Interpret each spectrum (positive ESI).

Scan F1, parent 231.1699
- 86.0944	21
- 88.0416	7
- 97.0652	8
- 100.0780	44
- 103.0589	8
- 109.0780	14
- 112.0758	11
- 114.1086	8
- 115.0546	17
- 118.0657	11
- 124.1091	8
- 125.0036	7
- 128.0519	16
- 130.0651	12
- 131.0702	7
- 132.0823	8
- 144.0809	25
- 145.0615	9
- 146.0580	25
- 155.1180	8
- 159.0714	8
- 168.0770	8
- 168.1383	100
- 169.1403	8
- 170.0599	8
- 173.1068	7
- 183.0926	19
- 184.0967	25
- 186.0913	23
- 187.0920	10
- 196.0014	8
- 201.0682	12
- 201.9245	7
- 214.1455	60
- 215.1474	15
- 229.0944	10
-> Tentative composition C11H23N2O3+. Much of the strong signal is not assigned to this ion. tR 1.1 min.

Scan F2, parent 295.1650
- 91.0563	31
- 103.0652	5
- 107.0525	5
- 107.0684	6
- 113.1135	5
- 118.0660	10 (C8H8N+)
- 119.0498	38 (C8H7O+)
- 120.0527	8
- 122.0965	4 (C8H12N+)
- 123.0545	7 (C6H7N2O+)
- 129.0705	4 (C10H9+)
- 131.0763	4
- 132.0437	6 (C8H6NO+)
- 133.0444	4
- 136.0760	100 (C8H10NO+)
- 137.0791	13
- 138.0844	7
- 141.1136	4
- 146.0952	9
- 149.0863	5
- 150.0771	10 (C5H12NO4+)
- 158.0613	10
- 161.1085	15
- 166.0672	5
- 177.0680	4
- 178.0883	4
- 183.0891	5
- 209.0872	4
- 231.1109	4
- 232.1136	4
- 234.0654	4
- 237.1535	5
- 251.0902	11
- 252.1123	7
- 260.0837	4
- 295.1658	10 (precursor)
-> Ion C15H23N2O4+, likely [M+H]+ of C15H22N2O4; structure open. Estimated probability 0.89. tR 1.7 min.

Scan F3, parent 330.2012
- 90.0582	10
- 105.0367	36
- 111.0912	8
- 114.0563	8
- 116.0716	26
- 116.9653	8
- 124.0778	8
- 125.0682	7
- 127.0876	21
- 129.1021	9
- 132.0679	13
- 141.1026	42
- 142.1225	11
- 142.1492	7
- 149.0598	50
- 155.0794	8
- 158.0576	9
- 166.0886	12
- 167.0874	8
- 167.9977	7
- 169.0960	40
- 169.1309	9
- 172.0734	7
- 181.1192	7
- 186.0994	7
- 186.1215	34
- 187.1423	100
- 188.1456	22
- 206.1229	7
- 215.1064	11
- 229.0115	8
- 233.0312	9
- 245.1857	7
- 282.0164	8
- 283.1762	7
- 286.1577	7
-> Fragments with one fitting formula: 142.1225 C8H16NO+, 141.1026 C7H13N2O+, 129.1021 C6H13N2O+, 111.0912 C6H11N2+. No confident formula. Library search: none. tR 1.5 min.

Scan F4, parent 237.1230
- 93.0702	4 (C7H9+)
- 95.0648	4
- 102.0479	4
- 103.0537	9 (C8H7+)
- 103.0872	4 (C4H11N2O+)
- 108.0490	3
- 119.0781	3
- 120.0811	100 (C8H10N+)
- 121.0822	11
- 121.1050	3
- 123.0413	7
- 124.0642	3
- 128.0481	13
- 130.0645	19 (C9H8N+)
- 132.0444	11 (C8H6NO+)
- 133.0582	3
- 137.1081	22 (C8H13N2+)
- 143.0730	3
- 146.0591	18 (C9H8NO+ (C3H9NO2 lost))
- 147.0591	3
- 147.0871	3
- 150.0654	3
- 157.0755	4 (C10H9N2+ (C2H8O3 lost))
- 158.0595	5 (C10H8NO+ (C2H9NO2 lost))
- 158.1335	4
- 160.0791	3
- 173.0728	3
- 173.1049	3
- 174.0526	7
- 181.0557	4
- 191.1207	5
- 192.1234	6
- 192.9787	3
- 193.1654	4
- 207.1403	3
- 235.1452	3
-> Ion C12H17N2O3+, likely [M+H]+ of C12H16N2O3; structure open. Class: Carboxylic acids and derivatives. Estimated probability 0.84. tR 1.7 min.

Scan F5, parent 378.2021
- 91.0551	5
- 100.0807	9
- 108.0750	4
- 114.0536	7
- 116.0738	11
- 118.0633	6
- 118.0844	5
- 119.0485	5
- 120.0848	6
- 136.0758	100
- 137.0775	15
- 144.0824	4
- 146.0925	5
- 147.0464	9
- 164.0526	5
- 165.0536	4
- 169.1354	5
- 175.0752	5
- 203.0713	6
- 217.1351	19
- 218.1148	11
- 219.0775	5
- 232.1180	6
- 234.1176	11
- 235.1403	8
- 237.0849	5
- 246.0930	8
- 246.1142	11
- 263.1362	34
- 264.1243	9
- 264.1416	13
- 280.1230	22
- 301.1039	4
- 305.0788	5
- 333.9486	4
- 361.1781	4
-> Ion C19H28N3O5+, likely [M+H]+ of C19H27N3O5; structure open. tR 1.5 min.

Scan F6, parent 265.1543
- 103.0543	14 (C8H7+)
- 104.0510	6
- 118.0641	7
- 120.0811	86 (C8H10N+)
- 121.0863	15
- 128.0490	16 (C9H6N+)
- 129.0534	5
- 130.0650	100 (C9H8N+)
- 131.0679	24
- 132.0445	83 (C8H6NO+)
- 133.0480	15
- 144.0805	34 (C10H10N+)
- 145.0867	7
- 146.0600	29 (C9H8NO+)
- 146.0939	8
- 147.0633	5
- 154.0653	10 (C11H8N+)
- 156.0461	18
- 156.0812	30 (C11H10N+)
- 157.0761	38
- 158.0603	57
- 159.0638	16
- 166.0891	6
- 167.0867	9
- 172.0746	15
- 173.0699	24
- 173.1074	8 (C11H13N2+ (C3H8O3 lost))
- 174.0556	34
- 175.0570	8
- 175.0900	6
- 184.0743	11
- 185.0728	9
- 200.0715	13
- 203.0852	7
- 218.0824	5
- 219.0834	7
-> Tentative composition C14H21N2O3+. Estimated probability 0.70. tR 1.8 min.

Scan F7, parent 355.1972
- 96.0471	12
- 98.0910	4
- 110.0256	12
- 113.0712	100 (C5H9N2O+)
- 114.0538	14
- 114.0740	10
- 116.0704	40 (C5H10NO2+)
- 130.0667	9
- 130.0875	4
- 136.0885	6
- 141.0640	15
- 147.0639	5
- 149.1073	6 (C9H13N2+)
- 152.0705	82 (C8H10NO2+)
- 152.1070	7 (C9H14NO+)
- 154.0837	4
- 155.1171	4 (C8H15N2O+)
- 158.0605	6 (C10H8NO+)
- 159.1159	5 (C12H15+)
- 166.0948	5
- 174.0526	4
- 180.1029	5 (C10H14NO2+)
- 181.1003	9 (C14H13+)
- 185.0304	4 (C5H5N4O4+)
- 188.0719	4
- 194.1309	6
- 195.1122	28 (C10H15N2O2+)
- 212.1398	53 (C10H18N3O2+)
- 213.1417	6
- 215.1443	4
- 219.0787	12
- 236.0716	4
- 240.1351	11 (C11H18N3O3+)
- 241.1563	11 (C15H19N3+•)
- 295.1263	15
- 308.2036	4
-> Tentative composition C16H27N4O5+. Estimated probability 0.63. tR 1.5 min.

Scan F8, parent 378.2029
- 91.0563	7
- 99.0918	9 (C5H11N2+)
- 100.0562	6
- 100.0746	9
- 116.0685	18
- 117.0675	8
- 119.0883	6
- 120.0801	7 (C8H10N+)
- 136.0383	6
- 136.0762	100 (C8H10NO+)
- 137.0586	6
- 141.0674	6
- 147.0463	7
- 151.0512	6
- 162.0867	7 (C5H12N3O3+)
- 164.0819	8 (C8H10N3O+)
- 176.1086	7
- 181.0571	12
- 184.1339	7 (C10H18NO2+)
- 192.1058	6
- 194.0272	6
- 202.0982	6 (C11H12N3O+)
- 204.1168	7
- 213.0911	6 (C14H13O2+)
- 217.1042	9
- 217.1367	8
- 218.1014	7 (C9H16NO5+)
- 227.1157	11 (C11H17NO4+•)
- 234.9565	6
- 245.1844	11
- 246.1128	9 (C14H16NO3+)
- 249.1500	6
- 263.1384	21 (C14H19N2O3+)
- 279.0935	7
- 279.1371	12 (C17H17N3O+•)
- 280.1252	13
-> Tentative composition C19H28N3O5+. This scan alone may not settle the call. Estimated probability 0.66. tR 1.4 min.
Possible structures for C19H27N3O5 [M+H]+ (probability): Val-Tyr-Pro, CC(C)C(N)C(=O)NC(Cc1ccc(O)cc1)C(=O)N1CCCC1C(=O)O (0.06); Tyr-Val-Pro, CC(C)C(NC(=O)C(N)Cc1ccc(O)cc1)C(=O)N1CCCC1C(=O)O (0.04); none of these (0.90)

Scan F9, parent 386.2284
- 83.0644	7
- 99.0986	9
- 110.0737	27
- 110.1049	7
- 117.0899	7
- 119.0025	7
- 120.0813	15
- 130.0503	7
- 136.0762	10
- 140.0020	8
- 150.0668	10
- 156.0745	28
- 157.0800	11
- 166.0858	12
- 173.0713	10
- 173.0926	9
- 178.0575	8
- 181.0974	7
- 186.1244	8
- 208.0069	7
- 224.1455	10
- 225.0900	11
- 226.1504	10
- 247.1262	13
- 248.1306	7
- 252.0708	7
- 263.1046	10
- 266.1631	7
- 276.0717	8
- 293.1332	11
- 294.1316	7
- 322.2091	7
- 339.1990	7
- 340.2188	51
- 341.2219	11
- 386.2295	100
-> Tentative composition C18H32N3O6+. This scan alone may not settle the call. tR 1.6 min.

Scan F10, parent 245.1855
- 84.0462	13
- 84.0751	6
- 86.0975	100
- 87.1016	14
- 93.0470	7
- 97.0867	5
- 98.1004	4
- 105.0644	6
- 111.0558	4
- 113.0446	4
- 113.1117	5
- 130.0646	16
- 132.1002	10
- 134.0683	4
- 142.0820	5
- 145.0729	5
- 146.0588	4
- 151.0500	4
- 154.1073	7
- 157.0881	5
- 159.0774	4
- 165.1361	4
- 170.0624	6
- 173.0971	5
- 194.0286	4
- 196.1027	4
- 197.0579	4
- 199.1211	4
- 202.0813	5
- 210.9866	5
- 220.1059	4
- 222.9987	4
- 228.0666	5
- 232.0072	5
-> Ion C12H25N2O3+, likely [M+H]+ of C12H24N2O3; structure open. tR 2.0 min.

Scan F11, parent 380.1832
- 84.0810	6 (C5H10N+)
- 102.0563	3
- 109.0774	4
- 110.0978	3
- 118.0862	7 (C5H12NO2+)
- 120.0805	100 (C8H10N+)
- 121.0427	4
- 121.0824	3
- 129.1077	6
- 136.0902	7
- 138.0705	6
- 148.0735	5 (C7H11NNaO+)
- 166.0841	5 (C7H13NNaO2+)
- 177.0702	3
- 186.0993	3
- 188.1060	4
- 189.0667	4
- 200.1241	5
- 207.0365	4
- 207.1125	4
- 210.0972	6
- 215.0112	4
- 218.1166	4 (C13H16NO2+)
- 219.1478	19
- 224.0985	3
- 227.1405	4
- 233.1127	4
- 237.0317	4
- 237.1287	5
- 251.0031	3
- 251.0969	3
- 263.1351	3
- 281.1138	12 (C16H18NaO3+ (C5H9NO lost))
- 294.0725	4 (C15H13NNaO4+ (C6H14 lost))
- 311.1258	5 (C17H20NaO4+ (C4H7N lost))
- 315.1552	4
-> Tentative composition C21H27NNaO4+. Estimated probability 0.52. tR 1.1 min.
Possible structures for C21H27NO4 [M+Na]+ (probability): (-)jasmonic acid L-phenylalanine, CCC=CCC1C(=O)CCC1CC(=O)NC(Cc1ccccc1)C(=O)O (0.15); none of these (0.85)

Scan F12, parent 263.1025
- 103.0506	7 (C3H7N2O2+)
- 107.0507	7
- 118.0671	6
- 120.0822	21
- 128.0486	10 (C9H6N+)
- 130.0649	100 (C9H8N+)
- 131.0549	6
- 131.0683	7
- 132.0441	79 (C8H6NO+)
- 133.0474	13
- 140.0515	4
- 144.0814	30 (C10H10N+)
- 145.0795	9
- 146.0611	24
- 154.0665	8
- 156.0454	14
- 156.0801	28 (C11H10N+)
- 157.0757	44 (C10H9N2+)
- 158.0604	43 (C10H8NO+)
- 159.0608	9
- 160.0775	6
- 170.0614	7
- 171.0952	5
- 172.0787	6
- 173.0730	12
- 174.0560	19 (C10H8NO2+ (C3H7NO2 lost))
- 183.0968	4
- 184.0762	16 (C12H10NO+ (CH5NO3 lost))
- 185.0720	5
- 186.0761	10 (C8H12NO4+ (C5H3N lost))
- 200.0674	14
- 201.1026	8 (C12H13N2O+ (CH2O3 lost))
- 202.0485	5
- 202.1204	8
- 218.0806	5 (C12H12NO3+ (CH3NO lost))
- 261.1250	5
-> Ion C13H15N2O4+, likely [M+H]+ of C13H14N2O4; structure open. This scan alone may not settle the call. Estimated probability 0.72. tR 1.6 min.
Possible structures for C13H14N2O4 [M+H]+ (probability): CC(=O)N1C(C(=O)O)CC2(O)c3ccccc3NC12 (0.24); none of these (0.76)

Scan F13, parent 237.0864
- 90.0354	6
- 95.0260	7
- 95.9212	5
- 106.0687	9
- 109.0763	7 (C6H9N2+)
- 110.0374	5
- 118.0661	8
- 119.0614	7
- 120.0856	10
- 122.0832	6
- 128.0492	38 (C9H6N+)
- 129.0541	6
- 130.0673	34
- 131.0672	7
- 132.0448	46 (C8H6NO+)
- 135.0907	6 (C8H11N2+)
- 143.0609	7 (C9H7N2+ (C2H6O4 lost))
- 146.0605	100 (C9H8NO+ (C2H5NO3 lost))
- 147.0640	13
- 148.1154	6
- 151.1264	6
- 153.0356	6
- 156.0666	5
- 157.0776	16
- 158.0609	19 (C10H8NO+ (CH5NO3 lost))
- 164.0360	5
- 167.0213	6
- 168.0559	6
- 169.1306	5
- 173.0712	21 (C10H9N2O+ (CH2O2 + H2O lost))
- 173.0947	9
- 174.0579	5
- 189.0555	6
- 192.0937	6
- 195.1140	6
- 235.1572	6
-> Tentative composition C11H13N2O4+. This scan alone may not settle the call. Estimated probability 0.76. tR 1.1 min.
Possible structures for C11H12N2O4 [M+H]+ (probability): 3-(3-hydroxy-2-oxo-2,3-dihydro-1H-indol-3-yl)-alanine, NC(CC1(O)C(=O)Nc2ccccc21)C(=O)O (0.15); Formylkynurenine, NC(CC(=O)c1ccccc1NC=O)C(=O)O (0.06); none of these (0.79)

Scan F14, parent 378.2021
- 91.0544	12 (C7H7+)
- 100.0765	10 (C5H10NO+)
- 116.0711	26 (C5H10NO2+)
- 119.0486	11 (C8H7O+)
- 120.0785	8
- 123.0452	6
- 126.0531	5
- 131.0659	5
- 136.0760	100 (C8H10NO+)
- 137.0789	13
- 146.0971	7 (C10H12N+)
- 147.0441	15 (C9H7O2+)
- 147.1049	4
- 157.0948	4
- 165.0672	4
- 167.0482	6
- 177.1001	5
- 182.1244	4
- 183.1137	5 (C9H15N2O2+)
- 188.0768	5
- 191.0779	5
- 217.1317	25
- 218.1221	18
- 220.0945	13
- 232.1148	5
- 233.1149	5
- 234.1229	13 (C12H16N3O2+)
- 245.1283	4 (C14H17N2O2+)
- 246.1089	6 (C9H16N3O5+)
- 247.1157	5
- 263.1382	43 (C14H19N2O3+)
- 264.1473	11 (C14H20N2O3+•)
- 272.1402	4 (C15H18N3O2+)
- 275.0929	4
- 279.1305	7
- 280.1289	11 (C13H18N3O4+ (C6H10O lost))
-> Tentative composition C19H28N3O5+. Estimated probability 0.64. tR 1.5 min.
Possible structures for C19H27N3O5 [M+H]+ (probability): Tyr-Val-Pro, CC(C)C(NC(=O)C(N)Cc1ccc(O)cc1)C(=O)N1CCCC1C(=O)O (0.34); Val-Tyr-Pro, CC(C)C(N)C(=O)NC(Cc1ccc(O)cc1)C(=O)N1CCCC1C(=O)O (0.16); none of these (0.50)

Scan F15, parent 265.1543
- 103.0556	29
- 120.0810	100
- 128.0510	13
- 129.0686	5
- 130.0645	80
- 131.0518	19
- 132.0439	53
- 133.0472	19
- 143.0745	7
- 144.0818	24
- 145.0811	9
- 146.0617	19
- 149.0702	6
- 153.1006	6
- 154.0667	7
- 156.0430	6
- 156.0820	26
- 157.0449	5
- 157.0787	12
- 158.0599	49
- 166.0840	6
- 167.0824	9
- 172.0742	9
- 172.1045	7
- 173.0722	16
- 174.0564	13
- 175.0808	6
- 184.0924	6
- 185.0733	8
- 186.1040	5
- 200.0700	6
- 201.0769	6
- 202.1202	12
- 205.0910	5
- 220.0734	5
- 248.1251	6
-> Tentative composition C14H21N2O3+. tR 1.7 min.

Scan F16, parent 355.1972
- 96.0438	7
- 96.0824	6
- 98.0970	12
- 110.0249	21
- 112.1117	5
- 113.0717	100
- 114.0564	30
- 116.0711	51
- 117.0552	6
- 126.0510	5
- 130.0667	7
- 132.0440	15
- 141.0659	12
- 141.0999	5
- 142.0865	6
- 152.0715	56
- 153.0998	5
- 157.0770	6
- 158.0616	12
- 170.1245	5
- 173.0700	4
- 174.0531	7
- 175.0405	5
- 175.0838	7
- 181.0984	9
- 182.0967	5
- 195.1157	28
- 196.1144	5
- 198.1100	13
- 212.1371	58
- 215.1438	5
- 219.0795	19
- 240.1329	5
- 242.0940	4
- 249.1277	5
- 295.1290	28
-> Fragments with one fitting formula: 142.0865 C7H12NO2+, 141.0659 C6H9N2O2+, 117.0552 C5H9O3+, 116.0711 C5H10NO2+, 112.1117 C7H14N+, 98.0970 C6H12N+. No confident formula. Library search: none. tR 1.5 min.

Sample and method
Organism: Mus musculus
Acquired on: impact
Material: caecum tissue
Health: healthy
Method: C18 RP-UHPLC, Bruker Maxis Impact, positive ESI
Extract: methanol-water (1:1)
Data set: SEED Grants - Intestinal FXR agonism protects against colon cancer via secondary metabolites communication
